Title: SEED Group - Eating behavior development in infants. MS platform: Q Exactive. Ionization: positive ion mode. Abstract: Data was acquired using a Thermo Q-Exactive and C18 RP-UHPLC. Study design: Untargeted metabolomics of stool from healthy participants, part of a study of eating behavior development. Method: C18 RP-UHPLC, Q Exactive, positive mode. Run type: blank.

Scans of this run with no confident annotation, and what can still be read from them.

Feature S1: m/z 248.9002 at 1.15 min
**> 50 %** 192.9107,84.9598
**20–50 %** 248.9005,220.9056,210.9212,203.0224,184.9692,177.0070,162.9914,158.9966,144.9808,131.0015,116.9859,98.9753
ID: Reads as inorganic or metal-containing ion.

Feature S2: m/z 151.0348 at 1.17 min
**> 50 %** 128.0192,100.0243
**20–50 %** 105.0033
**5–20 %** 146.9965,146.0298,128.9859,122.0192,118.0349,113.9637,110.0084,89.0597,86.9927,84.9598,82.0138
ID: Likely magnesium adduct ion: MgC5H7N2O2+. This scan alone may not settle the call.

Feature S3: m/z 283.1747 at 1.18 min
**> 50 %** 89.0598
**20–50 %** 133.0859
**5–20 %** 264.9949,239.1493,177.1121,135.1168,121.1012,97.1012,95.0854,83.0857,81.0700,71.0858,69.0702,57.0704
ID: [M+H]+ of C12H26O7, probably Hexaethylene glycol, OCCOCCOCCOCCOCCOCCO.
Ranked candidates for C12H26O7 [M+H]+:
Hexaethylene glycol, OCCOCCOCCOCCOCCOCCO (0.78)
not listed (0.22)
Annotated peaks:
m/z 239.1493 C10H23O6+ (C2H4O lost)
m/z 177.1121 C8H17O4+
m/z 135.1168 C10H15+
m/z 133.0859 C6H13O3+
m/z 121.1012 C9H13+
m/z 97.1012 C7H13+
m/z 95.0854 C7H11+
m/z 89.0598 C4H9O2+
m/z 83.0857 C6H11+
m/z 81.0700 C6H9+
m/z 71.0858 C5H11+
m/z 69.0702 C5H9+
m/z 57.0704 C4H9+

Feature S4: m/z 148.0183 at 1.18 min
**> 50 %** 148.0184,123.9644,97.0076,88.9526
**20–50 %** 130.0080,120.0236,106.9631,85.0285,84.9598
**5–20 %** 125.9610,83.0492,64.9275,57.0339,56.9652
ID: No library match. No confident formula. Precursor loses H2O to 130.0080, CO to 120.0236. By mass alone: 85.0285 C4H5O2+, 83.0492 C5H7O+, 57.0339 C3H5O+.

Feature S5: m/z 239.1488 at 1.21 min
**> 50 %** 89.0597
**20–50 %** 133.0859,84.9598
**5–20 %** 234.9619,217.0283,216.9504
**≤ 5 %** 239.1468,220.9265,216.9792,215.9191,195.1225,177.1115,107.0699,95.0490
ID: [M+H]+ of C10H22O6, probably pentaethylene glycol, OCCOCCOCCOCCOCCO.
Ranked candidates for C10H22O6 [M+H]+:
pentaethylene glycol, OCCOCCOCCOCCOCCO (0.86)
not listed (0.14)
Annotated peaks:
m/z 239.1468 C10H23O6+ (precursor)
m/z 133.0859 C6H13O3+
m/z 89.0597 C4H9O2+

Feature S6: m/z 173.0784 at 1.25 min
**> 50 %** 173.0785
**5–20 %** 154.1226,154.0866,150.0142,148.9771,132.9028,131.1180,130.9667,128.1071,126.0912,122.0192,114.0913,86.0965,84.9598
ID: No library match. No confident formula.

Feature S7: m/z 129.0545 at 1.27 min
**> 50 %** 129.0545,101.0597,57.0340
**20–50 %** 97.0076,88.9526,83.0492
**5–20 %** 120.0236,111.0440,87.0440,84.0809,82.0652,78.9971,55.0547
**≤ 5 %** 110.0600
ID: Likely formula C6H8O3 ([M+H]+, ion C6H9O3+).
Ranked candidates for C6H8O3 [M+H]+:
Sotolon, CC1=C(O)C(=O)OC1C (0.13)
2-ethyl-3-hydroxy-2H-furan-5-one, CCC1OC(=O)C=C1O (0.08)
Furaneol, CC1=C(O)C(=O)C(C)O1 (0.07)
2-ethyl-4-hydroxyfuran-3-one, CCC1OC=C(O)C1=O (0.04)
2,3-dihydroxy-4-methylcyclopent-2-en-1-one, CC1CC(=O)C(O)=C1O (0.03)
not listed (0.65)
Annotated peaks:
m/z 129.0545 C6H9O3+ (precursor)
m/z 111.0440 C6H7O2+ (H2O lost)
m/z 101.0597 C5H9O2+ (CO lost)
m/z 87.0440 C4H7O2+ (C2H2O lost)
m/z 83.0492 C5H7O+ (CH2O2 lost)
m/z 57.0340 C3H5O+ (C3H4O2 lost)
m/z 55.0547 C4H7+ (C2H2O3 lost)

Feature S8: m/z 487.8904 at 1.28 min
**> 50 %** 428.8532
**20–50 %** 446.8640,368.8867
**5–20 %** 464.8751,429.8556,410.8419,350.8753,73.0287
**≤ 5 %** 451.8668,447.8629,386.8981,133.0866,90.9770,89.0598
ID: Reads as inorganic or metal-containing ion.
